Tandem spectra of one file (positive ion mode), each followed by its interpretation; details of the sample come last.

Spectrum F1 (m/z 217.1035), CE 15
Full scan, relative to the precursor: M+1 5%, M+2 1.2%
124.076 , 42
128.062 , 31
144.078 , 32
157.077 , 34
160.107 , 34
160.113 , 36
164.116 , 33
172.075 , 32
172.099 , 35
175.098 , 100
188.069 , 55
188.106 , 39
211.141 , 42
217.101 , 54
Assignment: Fragments with one fitting formula: 160.107 C6H14N3O2+. It comes off at 11.1 min.

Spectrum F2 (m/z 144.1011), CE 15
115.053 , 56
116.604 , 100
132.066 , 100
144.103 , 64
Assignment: Best ion formula, uncertain: C7H14NO2+. A better scan would help confirm this. Some main peaks are unassigned, so the spectrum may be mixed. The spectrum may be mixed. It comes off at 11.1 min.

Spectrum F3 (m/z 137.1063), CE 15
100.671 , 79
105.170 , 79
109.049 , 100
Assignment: Ion formula C8H13N2+; adduct and structure open. A better scan would help confirm this. Some main peaks are unassigned, so the spectrum may be mixed. The spectrum may be mixed. It comes off at 11.2 min.

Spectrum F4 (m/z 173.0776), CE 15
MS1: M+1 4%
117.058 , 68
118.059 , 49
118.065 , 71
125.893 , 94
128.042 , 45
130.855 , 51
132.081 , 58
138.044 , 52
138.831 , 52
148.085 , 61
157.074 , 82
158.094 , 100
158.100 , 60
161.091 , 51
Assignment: Not annotated. It comes off at 11.2 min.

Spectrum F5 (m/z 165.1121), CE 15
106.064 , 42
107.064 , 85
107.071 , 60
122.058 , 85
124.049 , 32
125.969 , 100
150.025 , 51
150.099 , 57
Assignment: Best ion formula, uncertain: C8H13N4+. A better scan would help confirm this. Some main peaks are unassigned, so the spectrum may be mixed. The spectrum may be mixed. It comes off at 11.3 min.

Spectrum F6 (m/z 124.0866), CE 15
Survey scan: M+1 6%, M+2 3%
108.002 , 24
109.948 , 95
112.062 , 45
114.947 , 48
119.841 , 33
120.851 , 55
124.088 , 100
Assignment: Best ion formula, uncertain: C6H10N3+. A better scan would help confirm this. Some main peaks are unassigned, so the spectrum may be mixed. It comes off at 11.3 min.

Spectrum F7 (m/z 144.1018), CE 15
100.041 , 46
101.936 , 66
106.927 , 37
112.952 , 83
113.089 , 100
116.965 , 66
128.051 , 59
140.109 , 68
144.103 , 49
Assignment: Best ion formula, uncertain: C7H14NO2+. Some main peaks are unassigned, so the spectrum may be mixed. The spectrum may be mixed. It comes off at 11.4 min.

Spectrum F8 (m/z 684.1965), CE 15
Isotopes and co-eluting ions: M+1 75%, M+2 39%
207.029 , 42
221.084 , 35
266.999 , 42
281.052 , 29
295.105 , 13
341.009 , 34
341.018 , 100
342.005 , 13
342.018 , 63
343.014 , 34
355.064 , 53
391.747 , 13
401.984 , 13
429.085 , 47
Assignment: Likely siloxane background ion. It comes off at 11.4 min.

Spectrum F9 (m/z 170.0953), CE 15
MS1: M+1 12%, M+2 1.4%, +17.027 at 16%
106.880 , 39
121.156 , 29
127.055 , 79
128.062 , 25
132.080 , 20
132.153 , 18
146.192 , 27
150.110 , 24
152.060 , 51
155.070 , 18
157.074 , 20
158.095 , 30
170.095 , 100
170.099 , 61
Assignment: Ion formula C12H12N+; adduct and structure open. A better scan would help confirm this. Some main peaks are unassigned, so the spectrum may be mixed. It comes off at 11.5 min.

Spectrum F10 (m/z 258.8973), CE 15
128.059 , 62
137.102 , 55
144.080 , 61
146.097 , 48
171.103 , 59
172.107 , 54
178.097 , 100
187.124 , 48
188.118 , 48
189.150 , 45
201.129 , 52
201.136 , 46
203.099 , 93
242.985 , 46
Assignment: No confident match or formula. The spectrum may be mixed. It comes off at 11.9 min.

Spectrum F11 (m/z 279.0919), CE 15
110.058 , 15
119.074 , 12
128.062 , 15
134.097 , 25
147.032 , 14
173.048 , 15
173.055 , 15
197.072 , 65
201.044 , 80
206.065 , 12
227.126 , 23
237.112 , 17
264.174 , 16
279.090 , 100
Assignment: Losses from the precursor: C6H6 to 201.044. Fragments with one fitting formula: 173.055 C6H9N2O4+, 134.097 C9H12N+. The spectrum may be mixed. It comes off at 12.0 min.

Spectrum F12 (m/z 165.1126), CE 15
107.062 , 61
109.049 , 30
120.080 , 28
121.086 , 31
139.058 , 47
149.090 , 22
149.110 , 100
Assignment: Fragments with one fitting formula: 121.086 C5H13O3+. The spectrum may be mixed. It comes off at 12.0 min.

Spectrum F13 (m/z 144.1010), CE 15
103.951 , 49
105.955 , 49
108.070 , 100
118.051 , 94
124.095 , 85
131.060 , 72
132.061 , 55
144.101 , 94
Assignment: Best ion formula, uncertain: C7H14NO2+. A better scan would help confirm this. Some main peaks are unassigned, so the spectrum may be mixed. The spectrum may be mixed. It comes off at 12.2 min.

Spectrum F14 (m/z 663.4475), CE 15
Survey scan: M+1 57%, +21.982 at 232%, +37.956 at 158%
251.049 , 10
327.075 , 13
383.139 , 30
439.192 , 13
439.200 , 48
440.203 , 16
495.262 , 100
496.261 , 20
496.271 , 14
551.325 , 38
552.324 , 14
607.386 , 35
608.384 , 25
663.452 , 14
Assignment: Ion formula C42H64O4P+; adduct and structure open. A better scan would help confirm this. It comes off at 12.2 min.

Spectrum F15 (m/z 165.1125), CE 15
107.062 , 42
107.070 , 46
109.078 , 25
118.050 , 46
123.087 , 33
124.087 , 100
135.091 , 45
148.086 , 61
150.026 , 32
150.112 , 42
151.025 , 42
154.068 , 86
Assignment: Ion formula C8H13N4+; adduct and structure open. A better scan would help confirm this. Some main peaks are unassigned, so the spectrum may be mixed. The spectrum may be mixed. It comes off at 12.5 min.

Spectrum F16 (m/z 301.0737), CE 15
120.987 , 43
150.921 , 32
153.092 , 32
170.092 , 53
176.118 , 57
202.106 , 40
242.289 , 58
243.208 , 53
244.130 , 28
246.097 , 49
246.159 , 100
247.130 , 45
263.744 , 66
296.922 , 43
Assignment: Best ion formula, uncertain: C18H15NaOP+. Another ion of the same compound would help confirm this. Some main peaks are unassigned, so the spectrum may be mixed. The spectrum may be mixed. It comes off at 12.5 min.

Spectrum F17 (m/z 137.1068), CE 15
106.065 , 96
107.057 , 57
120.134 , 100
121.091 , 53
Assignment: Ion C8H13N2+, likely [M+H]+ of C8H12N2; structure open. Some main peaks are unassigned, so the spectrum may be mixed. The spectrum may be mixed. It comes off at 12.5 min.

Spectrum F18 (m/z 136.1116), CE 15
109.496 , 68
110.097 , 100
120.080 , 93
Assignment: Ion formula C9H14N+; adduct and structure open. A better scan would help confirm this. The spectrum may be mixed. It comes off at 12.6 min.

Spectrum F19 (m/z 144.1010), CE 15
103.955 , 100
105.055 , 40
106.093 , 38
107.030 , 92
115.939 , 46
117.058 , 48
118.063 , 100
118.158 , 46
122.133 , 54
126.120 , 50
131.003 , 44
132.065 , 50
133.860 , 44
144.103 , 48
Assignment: Ion formula C7H14NO2+; adduct and structure open. A better scan would help confirm this. Some main peaks are unassigned, so the spectrum may be mixed. The spectrum may be mixed. It comes off at 12.6 min.

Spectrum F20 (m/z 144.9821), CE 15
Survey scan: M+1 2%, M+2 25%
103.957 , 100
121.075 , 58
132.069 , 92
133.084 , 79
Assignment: Best ion formula, uncertain: C5H2N2NaS+. A better scan would help confirm this. Some main peaks are unassigned, so the spectrum may be mixed. It comes off at 12.7 min.

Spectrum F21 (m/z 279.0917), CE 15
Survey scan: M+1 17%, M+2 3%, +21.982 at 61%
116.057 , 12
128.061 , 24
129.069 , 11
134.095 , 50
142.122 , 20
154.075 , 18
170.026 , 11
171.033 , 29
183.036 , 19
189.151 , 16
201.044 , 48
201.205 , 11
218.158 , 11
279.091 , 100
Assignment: Best ion formula, uncertain: C18H16OP+. It comes off at 12.8 min.

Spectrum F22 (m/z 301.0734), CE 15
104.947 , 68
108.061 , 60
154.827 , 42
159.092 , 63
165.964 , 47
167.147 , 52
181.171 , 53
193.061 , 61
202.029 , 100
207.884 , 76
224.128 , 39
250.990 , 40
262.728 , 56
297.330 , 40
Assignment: Best ion formula, uncertain: C18H15NaOP+. Another ion of the same compound would help confirm this. Some main peaks are unassigned, so the spectrum may be mixed. The spectrum may be mixed. It comes off at 12.8 min.

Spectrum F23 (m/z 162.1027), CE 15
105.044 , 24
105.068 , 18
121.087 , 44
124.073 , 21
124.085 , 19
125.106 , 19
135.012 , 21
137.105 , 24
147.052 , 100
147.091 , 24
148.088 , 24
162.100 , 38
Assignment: Best ion formula, uncertain: C9H12N3+. A better scan would help confirm this. Some main peaks are unassigned, so the spectrum may be mixed. The spectrum may be mixed. It comes off at 12.9 min.

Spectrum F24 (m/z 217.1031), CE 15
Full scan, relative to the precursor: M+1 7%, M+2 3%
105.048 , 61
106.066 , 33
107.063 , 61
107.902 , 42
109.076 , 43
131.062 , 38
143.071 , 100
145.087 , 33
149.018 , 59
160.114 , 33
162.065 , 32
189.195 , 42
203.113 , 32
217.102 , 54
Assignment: No annotation. It comes off at 12.9 min.

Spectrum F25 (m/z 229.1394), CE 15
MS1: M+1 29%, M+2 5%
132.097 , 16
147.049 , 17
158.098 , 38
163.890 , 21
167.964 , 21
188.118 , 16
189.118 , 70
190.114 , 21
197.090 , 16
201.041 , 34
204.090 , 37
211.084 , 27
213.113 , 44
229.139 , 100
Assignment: Unassigned. It comes off at 13.1 min.

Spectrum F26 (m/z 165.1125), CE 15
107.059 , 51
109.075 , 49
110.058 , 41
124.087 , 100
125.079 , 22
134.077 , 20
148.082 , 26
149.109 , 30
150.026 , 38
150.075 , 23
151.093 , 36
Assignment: Best ion formula, uncertain: C8H13N4+. A better scan would help confirm this. The spectrum may be mixed. It comes off at 13.1 min.

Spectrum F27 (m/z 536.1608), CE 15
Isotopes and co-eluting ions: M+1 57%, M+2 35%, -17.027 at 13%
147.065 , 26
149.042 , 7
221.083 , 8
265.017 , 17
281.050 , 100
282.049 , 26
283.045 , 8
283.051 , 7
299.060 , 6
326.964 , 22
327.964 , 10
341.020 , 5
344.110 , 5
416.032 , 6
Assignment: Likely siloxane background ion. It comes off at 13.1 min.

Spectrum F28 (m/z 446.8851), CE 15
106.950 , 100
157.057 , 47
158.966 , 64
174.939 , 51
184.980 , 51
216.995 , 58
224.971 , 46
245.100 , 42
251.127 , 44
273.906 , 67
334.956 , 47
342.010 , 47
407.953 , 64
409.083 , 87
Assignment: Likely inorganic or metal-containing ion. A better scan would help confirm this. It comes off at 13.1 min.

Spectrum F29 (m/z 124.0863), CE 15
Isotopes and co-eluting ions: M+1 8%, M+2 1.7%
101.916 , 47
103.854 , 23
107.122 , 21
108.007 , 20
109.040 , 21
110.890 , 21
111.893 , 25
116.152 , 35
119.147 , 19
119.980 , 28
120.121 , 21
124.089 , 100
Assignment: Ion formula C6H10N3+; adduct and structure open. A better scan would help confirm this. Some main peaks are unassigned, so the spectrum may be mixed. It comes off at 13.2 min.

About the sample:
Mass spectrometer: Waters SYNAPT G2-S
